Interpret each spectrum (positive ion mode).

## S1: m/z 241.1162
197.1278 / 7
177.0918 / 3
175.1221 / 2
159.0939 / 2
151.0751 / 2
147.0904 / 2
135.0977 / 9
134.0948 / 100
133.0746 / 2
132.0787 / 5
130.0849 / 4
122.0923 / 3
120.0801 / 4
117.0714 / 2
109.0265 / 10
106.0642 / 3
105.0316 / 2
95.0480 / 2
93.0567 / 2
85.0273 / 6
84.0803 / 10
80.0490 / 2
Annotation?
Best ion formula, uncertain: C11H17N2O4+. This scan alone may not settle the call. (p = 0.68). Eluted at 69 s.
Assigned peaks: 84.0803 = C5H10N+ loss of C6H7NO4 | 85.0273 = C4H5O2+ loss of C7H12N2O2 | 109.0265 = C6H5O2+ loss of C5H12N2O2 | 120.0801 = C8H10N+ loss of C3H7NO4 | 132.0787 = C9H10N+ loss of C2H7NO4 | 134.0948 = C9H12N+ loss of C2H5NO4 | 197.1278 = C10H17N2O2+ loss of CO2

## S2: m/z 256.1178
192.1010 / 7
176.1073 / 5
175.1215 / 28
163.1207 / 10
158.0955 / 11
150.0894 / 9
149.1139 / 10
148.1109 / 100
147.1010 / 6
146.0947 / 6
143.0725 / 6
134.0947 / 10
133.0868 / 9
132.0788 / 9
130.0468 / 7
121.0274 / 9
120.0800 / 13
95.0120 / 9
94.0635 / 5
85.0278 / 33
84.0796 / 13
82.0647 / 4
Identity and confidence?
[M+H]+ of C12H17NO5; best candidate, uncertain: 2-furoylcarnitine, C[N+](C)(C)CC(CC(=O)[O-])OC(=O)c1ccco1. This scan alone may not settle the call. (p = 0.58). Eluted at 31 s.
Assigned peaks: 82.0647 = C5H8N+ loss of C7H10O5 | 84.0796 = C5H10N+ loss of C7H8O5 | 85.0278 = C4H5O2+ loss of C8H13NO3 | 94.0635 = C6H8N+ loss of C6H10O5 | 95.0120 = C5H3O2+ loss of C7H15NO3 | 120.0800 = C8H10N+ loss of C4H8O5 | 121.0274 = C7H5O2+ loss of C5H13NO3 | 132.0788 = C9H10N+ loss of C3H8O5 | 134.0947 = C9H12N+ loss of C3H6O5 | 146.0947 = C10H12N+ loss of C2H6O5 | 147.1010 = C7H15O3+ loss of C5H3NO2 | 148.1109 = C10H14N+ loss of C2H4O5 | 150.0894 = C9H12NO+ loss of C3H6O4 | 158.0955 = C11H12N+ loss of CH6O5 | 192.1010 = C11H14NO2+ loss of CH2O2 + H2O
Ranked candidates for C12H17NO5 [M+H]+: 2-furoylcarnitine, C[N+](C)(C)CC(CC(=O)[O-])OC(=O)c1ccco1 (58%) | not listed (42%)

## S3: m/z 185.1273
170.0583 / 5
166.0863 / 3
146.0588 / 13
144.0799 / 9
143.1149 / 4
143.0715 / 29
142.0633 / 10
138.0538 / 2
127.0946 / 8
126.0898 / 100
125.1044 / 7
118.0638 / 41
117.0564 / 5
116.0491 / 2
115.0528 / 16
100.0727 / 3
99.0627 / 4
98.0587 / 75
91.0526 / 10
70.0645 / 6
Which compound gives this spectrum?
[M+H]+ of C9H16N2O2, probably N-[3-(2-oxopyrrolidin-1-yl)propyl]acetamide, CC(=O)NCCCN1CCCC1=O. (p = 0.77). Eluted at 45 s.
Assigned peaks: 70.0645 = C4H8N+ pyrrolinium (proline/pyrrolidine immonium) | 91.0526 = C7H7+ loss of C2H10N2O2 | 98.0587 = C5H8NO+ loss of C4H9NO | 118.0638 = C8H8N+ loss of CH9NO2 | 126.0898 = C7H12NO+ loss of C2H5NO
Ranked candidates for C9H16N2O2 [M+H]+: N-[3-(2-oxopyrrolidin-1-yl)propyl]acetamide, CC(=O)NCCCN1CCCC1=O (77%) | not listed (23%)

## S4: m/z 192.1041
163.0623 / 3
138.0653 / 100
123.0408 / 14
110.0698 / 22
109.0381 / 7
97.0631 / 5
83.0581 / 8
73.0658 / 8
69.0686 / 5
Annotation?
Small ions: 69.0686 C5H9+. Eluted at 112 s.

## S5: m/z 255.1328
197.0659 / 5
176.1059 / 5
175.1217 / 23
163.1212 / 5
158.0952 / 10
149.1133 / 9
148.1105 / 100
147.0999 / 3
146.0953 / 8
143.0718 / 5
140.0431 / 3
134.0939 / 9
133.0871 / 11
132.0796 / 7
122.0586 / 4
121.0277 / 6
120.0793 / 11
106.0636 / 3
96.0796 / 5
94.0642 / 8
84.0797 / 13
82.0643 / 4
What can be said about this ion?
Likely formula C12H18N2O4 ([M+H]+, ion C12H19N2O4+). (p = 0.90). Eluted at 46 s.
Assigned peaks: 82.0643 = C5H8N+ loss of C7H11NO4 | 84.0797 = C5H10N+ loss of C7H9NO4 | 94.0642 = C6H8N+ loss of C6H11NO4 | 96.0796 = C6H10N+ loss of C6H9NO4 | 120.0793 = C8H10N+ loss of C4H9NO4 | 121.0277 = C7H5O2+ loss of C5H14N2O2 | 132.0796 = C9H10N+ loss of C3H9NO4 | 133.0871 = C9H11N+• | 134.0939 = C9H12N+ loss of C3H7NO4 | 146.0953 = C10H12N+ loss of C2H7NO4 | 148.1105 = C10H14N+ loss of C2H5NO4 | 158.0952 = C11H12N+ loss of CH7NO4 | 163.1212 = C10H15N2+ loss of C2H4O4 | 175.1217 = C11H15N2+ loss of CH4O4 | 176.1059 = C11H14NO+ loss of CH5NO3
Ranked candidates for C12H18N2O4 [M+H]+: pyrraline, NC(CCCCn1c(C=O)ccc1CO)C(=O)O (30%) | not listed (70%)

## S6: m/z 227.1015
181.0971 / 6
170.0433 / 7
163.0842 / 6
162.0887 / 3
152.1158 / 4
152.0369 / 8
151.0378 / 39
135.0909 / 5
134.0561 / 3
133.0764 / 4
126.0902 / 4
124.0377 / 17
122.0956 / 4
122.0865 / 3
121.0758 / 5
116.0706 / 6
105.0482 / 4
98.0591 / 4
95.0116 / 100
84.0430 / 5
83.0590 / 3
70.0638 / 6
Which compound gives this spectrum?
Likely formula C10H14N2O4 ([M+H]+, ion C10H15N2O4+). (p = 0.86). Eluted at 36 s.
Assigned peaks: 70.0638 = C4H8N+ loss of C6H7NO4 | 84.0430 = C4H6NO+ loss of C6H9NO3 | 95.0116 = C5H3O2+ loss of C5H12N2O2 | 121.0758 = C7H9N2+ loss of C3H6O4 | 124.0377 = C6H6NO2+ loss of C4H9NO2 | 126.0902 = C7H12NO+ loss of C3H3NO3 | 135.0909 = C8H11N2+ loss of C2H4O4 | 151.0378 = C8H7O3+ loss of C2H8N2O | 163.0842 = C9H11N2O+ loss of CH2O2 + H2O | 170.0433 = C7H8NO4+ loss of C3H7N
Ranked candidates for C10H14N2O4 [M+H]+: N-[2-(3-hydroxypropylamino)-2-oxoethyl]furan-2-carboxamide, O=C(CNC(=O)c1ccco1)NCCCO (17%) | not listed (83%)

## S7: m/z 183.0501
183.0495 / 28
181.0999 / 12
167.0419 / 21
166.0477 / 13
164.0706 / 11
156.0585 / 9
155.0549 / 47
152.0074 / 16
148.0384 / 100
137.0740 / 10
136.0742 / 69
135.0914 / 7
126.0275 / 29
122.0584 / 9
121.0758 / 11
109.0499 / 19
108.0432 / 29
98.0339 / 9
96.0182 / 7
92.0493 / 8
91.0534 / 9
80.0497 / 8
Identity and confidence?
Ion formula C6H7N4O3+; adduct and structure open. Eluted at 24 s.

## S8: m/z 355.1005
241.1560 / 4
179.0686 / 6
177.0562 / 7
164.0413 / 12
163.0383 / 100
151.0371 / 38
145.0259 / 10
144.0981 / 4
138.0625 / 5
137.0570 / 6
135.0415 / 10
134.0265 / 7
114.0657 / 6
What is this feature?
Likely formula C16H18O9 ([M+H]+, ion C16H19O9+). Class: Cinnamic acids and derivatives. (p = 0.75). Eluted at 129 s.
Assigned peaks: 135.0415 = C8H7O2+ | 145.0259 = C9H5O2+ | 151.0371 = C8H7O3+ | 163.0383 = C9H7O3+ loss of C7H12O6 | 179.0686 = C10H11O3+ loss of C6H8O6
Ranked candidates for C16H18O9 [M+H]+: Chlorogenic Acid, O=C(C=Cc1ccc(O)c(O)c1)OC1CC(O)(C(=O)O)CC(O)C1O (9%) | Cryptochlorogenic acid, O=C(C=Cc1ccc(O)c(O)c1)OC1C(O)CC(O)(C(=O)O)CC1O (5%) | O=C(C=Cc1ccc(O)c(O)c1)OC(=O)C1(O)CC(O)C(O)C(O)C1 (4%) | not listed (82%)

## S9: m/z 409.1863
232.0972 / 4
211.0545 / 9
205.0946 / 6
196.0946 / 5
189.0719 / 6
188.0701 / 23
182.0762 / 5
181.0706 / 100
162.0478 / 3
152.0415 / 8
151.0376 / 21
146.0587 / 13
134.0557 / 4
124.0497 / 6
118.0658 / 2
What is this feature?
[2M+H]+ of C11H12N2O2; best candidate, uncertain: Tryptophan, NC(Cc1c[nH]c2ccccc12)C(=O)O. This ion alone may not settle the call. (p = 0.59). Eluted at 57 s.
Assigned peaks: 124.0497 = C5H6N3O+ | 146.0587 = C9H8NO+ | 151.0376 = C8H7O3+ | 181.0706 = C7H9N4O2+ | 196.0946 = C10H14NO3+ | 205.0946 = C11H13N2O2+

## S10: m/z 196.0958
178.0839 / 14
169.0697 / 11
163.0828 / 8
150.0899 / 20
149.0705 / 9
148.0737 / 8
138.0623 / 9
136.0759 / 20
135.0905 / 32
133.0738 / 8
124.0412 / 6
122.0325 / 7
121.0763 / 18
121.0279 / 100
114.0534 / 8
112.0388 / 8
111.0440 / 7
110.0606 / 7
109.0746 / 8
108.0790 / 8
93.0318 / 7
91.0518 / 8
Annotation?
Likely formula C10H13NO3 ([M+H]+, ion C10H14NO3+). (p = 0.83). Eluted at 31 s.
Assigned peaks: 93.0318 = C6H5O+ loss of C4H9NO2 | 108.0790 = C7H10N+ loss of C3H4O3 | 111.0440 = C6H7O2+ loss of C4H7NO | 112.0388 = C5H6NO2+ loss of C5H8O | 114.0534 = C5H8NO2+ loss of C5H6O | 121.0279 = C7H5O2+ loss of C3H9NO | 148.0737 = C9H10NO+ loss of CH4O2 | 150.0899 = C9H12NO+ loss of CH2O2 | 178.0839 = C10H12NO2+ loss of H2O
Ranked candidates for C10H13NO3 [M+H]+: 4-hydroxy-N-(3-hydroxypropyl)benzamide, O=C(NCCCO)c1ccc(O)cc1 (5%) | 3-hydroxy-N-(3-hydroxypropyl)benzamide, O=C(NCCCO)c1cccc(O)c1 (4%) | 3-hydroxy-N-(2-methoxyethyl)benzamide, COCCNC(=O)c1cccc(O)c1 (3%) | not listed (88%)

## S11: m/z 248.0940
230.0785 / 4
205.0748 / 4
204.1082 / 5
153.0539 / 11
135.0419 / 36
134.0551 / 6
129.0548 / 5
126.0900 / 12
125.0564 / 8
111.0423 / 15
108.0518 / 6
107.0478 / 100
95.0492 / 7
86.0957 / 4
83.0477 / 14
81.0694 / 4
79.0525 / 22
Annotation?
Best ion formula, uncertain: C10H18NO4S+. (p = 0.77). Eluted at 47 s.
Assigned peaks: 79.0525 = C6H7+ loss of C4H11NO4S | 83.0477 = C5H7O+ loss of C5H11NO3S | 95.0492 = C6H7O+ loss of C4H11NO3S | 107.0478 = C7H7O+ loss of C3H11NO3S | 111.0423 = C6H7O2+ loss of C4H11NO2S | 135.0419 = C8H7O2+ loss of C2H11NO2S | 153.0539 = C8H9O3+ loss of C2H9NOS

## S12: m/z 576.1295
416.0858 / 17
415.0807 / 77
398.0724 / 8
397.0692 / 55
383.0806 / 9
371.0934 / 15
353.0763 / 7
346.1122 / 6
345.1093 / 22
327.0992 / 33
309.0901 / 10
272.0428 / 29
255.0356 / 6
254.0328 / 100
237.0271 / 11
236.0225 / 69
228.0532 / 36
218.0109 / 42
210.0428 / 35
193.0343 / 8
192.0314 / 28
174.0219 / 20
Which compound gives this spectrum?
Formula candidates: C30H26NO9S+ (score 0.11, explains 100%). Eluted at 76 s.

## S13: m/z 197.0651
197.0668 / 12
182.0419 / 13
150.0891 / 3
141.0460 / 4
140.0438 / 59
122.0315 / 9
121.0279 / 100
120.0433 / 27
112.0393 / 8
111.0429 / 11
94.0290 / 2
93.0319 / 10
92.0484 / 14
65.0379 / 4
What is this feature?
Ion formula C7H9N4O3+; adduct and structure open. Eluted at 40 s.

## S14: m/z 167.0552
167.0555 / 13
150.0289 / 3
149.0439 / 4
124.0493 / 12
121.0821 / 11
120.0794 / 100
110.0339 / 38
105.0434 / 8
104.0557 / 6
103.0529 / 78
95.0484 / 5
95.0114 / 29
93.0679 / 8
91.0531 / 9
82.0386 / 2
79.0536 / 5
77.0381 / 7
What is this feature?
Ion formula C6H7N4O2+; adduct and structure open. Much of the strong signal is not assigned to this ion. Eluted at 24 s.

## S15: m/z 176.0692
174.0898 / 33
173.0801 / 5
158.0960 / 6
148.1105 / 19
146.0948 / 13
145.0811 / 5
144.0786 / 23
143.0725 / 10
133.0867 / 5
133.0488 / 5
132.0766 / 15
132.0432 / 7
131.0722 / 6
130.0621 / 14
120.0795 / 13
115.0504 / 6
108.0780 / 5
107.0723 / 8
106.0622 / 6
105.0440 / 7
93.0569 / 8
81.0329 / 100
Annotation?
Likely formula C10H9NO2 ([M+H]+, ion C10H10NO2+). Eluted at 34 s.

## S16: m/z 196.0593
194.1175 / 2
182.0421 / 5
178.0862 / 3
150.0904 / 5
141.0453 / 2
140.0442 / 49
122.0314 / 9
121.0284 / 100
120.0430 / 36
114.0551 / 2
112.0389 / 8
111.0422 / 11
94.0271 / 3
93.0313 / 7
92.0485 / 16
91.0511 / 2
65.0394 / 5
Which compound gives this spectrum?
Likely formula C9H9NO4 ([M+H]+, ion C9H10NO4+). (p = 0.96). Eluted at 38 s.
Assigned peaks: 92.0485 = C6H6N+ loss of C3H4O4 | 111.0422 = C6H7O2+ loss of C3H3NO2 | 112.0389 = C5H6NO2+ loss of C4H4O2 | 120.0430 = C7H6NO+ loss of C2H4O3 | 140.0442 = C7H8O3+• | 182.0421 = C8H8NO4+ loss of CH2
Ranked candidates for C9H9NO4 [M+H]+: Salicyluric acid, O=C(O)CNC(=O)c1ccccc1O (7%) | 4-Hydroxyhippuric acid, O=C(O)CNC(=O)c1ccc(O)cc1 (4%) | m-Hydroxyhippuric acid, O=C(O)CNC(=O)c1cccc(O)c1 (3%) | not listed (86%)

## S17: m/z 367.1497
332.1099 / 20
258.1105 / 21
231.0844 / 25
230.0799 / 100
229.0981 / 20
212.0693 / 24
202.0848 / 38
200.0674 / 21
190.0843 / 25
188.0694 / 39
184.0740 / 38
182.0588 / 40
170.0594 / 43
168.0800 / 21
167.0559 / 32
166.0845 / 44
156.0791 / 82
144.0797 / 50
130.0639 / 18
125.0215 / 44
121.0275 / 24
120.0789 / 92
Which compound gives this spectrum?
Formula candidates: C17H23N2O7+ (score 0.40, explains 96%). Precursor loses H2O + NH3 to 332.1099. Small ions: 156.0791 C11H10N+, 144.0797 C10H10N+, 130.0639 C9H8N+, 120.0789 C8H10N+. Eluted at 29 s.

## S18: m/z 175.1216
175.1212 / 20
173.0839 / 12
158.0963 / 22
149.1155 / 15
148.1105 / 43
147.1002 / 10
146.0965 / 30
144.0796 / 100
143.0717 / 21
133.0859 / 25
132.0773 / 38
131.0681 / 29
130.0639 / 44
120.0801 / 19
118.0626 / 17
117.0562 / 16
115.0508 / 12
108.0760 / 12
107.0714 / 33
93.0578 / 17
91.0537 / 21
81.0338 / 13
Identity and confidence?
Best ion formula, uncertain: C11H15N2+. Possibly formed in the source. (p = 0.90). Eluted at 45 s.
Assigned peaks: 91.0537 = C7H7+ loss of C4H8N2 | 107.0714 = C7H9N+• | 117.0562 = C8H7N+• | 120.0801 = C8H10N+ loss of C3H5N | 130.0639 = C9H8N+ loss of C2H7N | 143.0717 = C10H9N+• | 144.0796 = C10H10N+ loss of CH5N | 148.1105 = C10H14N+ loss of HCN | 175.1212 = C11H15N2+ precursor

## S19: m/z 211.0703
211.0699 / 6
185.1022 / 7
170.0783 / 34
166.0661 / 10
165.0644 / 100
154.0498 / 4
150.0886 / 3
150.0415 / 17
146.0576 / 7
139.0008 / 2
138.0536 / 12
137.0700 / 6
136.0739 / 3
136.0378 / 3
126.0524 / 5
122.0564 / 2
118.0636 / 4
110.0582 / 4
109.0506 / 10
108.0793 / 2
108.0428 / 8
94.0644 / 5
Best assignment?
Likely formula C9H10N2O4 ([M+H]+, ion C9H11N2O4+). Class: Carboxylic acids and derivatives. (p = 0.81). Eluted at 27 s.
Assigned peaks: 94.0644 = C6H8N+ loss of C3H3NO4 | 108.0428 = C6H6NO+ loss of C3H5NO3 | 109.0506 = C6H7NO+• | 110.0582 = C6H8NO+ loss of C3H3NO3 | 118.0636 = C8H8N+ loss of CH3NO4 | 137.0700 = C7H9N2O+ loss of C2H2O3 | 138.0536 = C7H8NO2+ loss of C2H3NO2 | 150.0415 = C7H6N2O2+• | 165.0644 = C8H9N2O2+ loss of CH2O2 | 211.0699 = C9H11N2O4+ precursor
Ranked candidates for C9H10N2O4 [M+H]+: 2-[(1-methyl-6-oxopyridine-3-carbonyl)amino]acetic acid, Cn1cc(C(=O)NCC(=O)O)ccc1=O (24%) | not listed (76%)

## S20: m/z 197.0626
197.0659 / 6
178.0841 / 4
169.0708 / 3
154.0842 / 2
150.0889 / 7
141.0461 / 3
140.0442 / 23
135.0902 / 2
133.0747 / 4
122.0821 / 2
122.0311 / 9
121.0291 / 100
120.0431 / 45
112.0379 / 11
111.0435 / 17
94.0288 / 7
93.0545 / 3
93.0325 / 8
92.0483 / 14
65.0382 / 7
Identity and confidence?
Likely formula C9H9NO4 ([M+H]+, ion C9H10NO4+). The selected precursor is its M+1 isotope peak. (p = 0.90). Eluted at 37 s.

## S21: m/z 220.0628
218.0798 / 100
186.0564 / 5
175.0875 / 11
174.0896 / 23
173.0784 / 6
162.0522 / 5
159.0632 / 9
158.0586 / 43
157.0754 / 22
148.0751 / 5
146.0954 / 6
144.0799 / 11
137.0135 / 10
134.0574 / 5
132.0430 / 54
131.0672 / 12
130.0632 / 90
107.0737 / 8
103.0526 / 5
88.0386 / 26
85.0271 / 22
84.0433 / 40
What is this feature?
Reads as calcium adduct ion (CaC8H12N4O+). (p = 0.56). Eluted at 24 s.

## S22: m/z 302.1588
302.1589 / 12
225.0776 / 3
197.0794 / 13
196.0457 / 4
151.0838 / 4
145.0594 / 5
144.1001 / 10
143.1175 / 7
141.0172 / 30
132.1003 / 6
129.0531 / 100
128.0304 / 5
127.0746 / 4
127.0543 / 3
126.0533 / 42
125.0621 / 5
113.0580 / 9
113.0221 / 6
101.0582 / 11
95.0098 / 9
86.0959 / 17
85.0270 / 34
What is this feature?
Tentatively the lipid CAR 7:2;O2 (C14H23NO6, [M+H]+). (p = 0.53). Eluted at 41 s.
Assigned peaks: 85.0270 = C4H5O2+ | 86.0959 = C5H12N+ | 101.0582 = C5H9O2+ | 113.0221 = C5H5O3+ loss of C9H19NO3 | 113.0580 = C6H9O2+ loss of C8H15NO4 | 126.0533 = C6H8NO2+ loss of C8H16O4 | 127.0746 = C7H11O2+ loss of C7H13NO4 | 129.0531 = C6H9O3+ loss of C8H15NO3 | 132.1003 = C6H14NO2+ loss of C8H10O4 | 141.0172 = C6H5O4+ loss of C8H19NO2 | 144.1001 = C7H14NO2+ loss of C7H10O4 | 197.0794 = C10H13O4+ loss of C4H11NO2 | 302.1589 = C14H24NO6+ precursor

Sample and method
Sample origin: Homo sapiens
MS platform: maXis
Sample: treatment: shipping simulation; material: urine
Title: Urine Storage Study 5.16.22
Keywords: Human, Urine, Metabolomics, Storage Study
Repository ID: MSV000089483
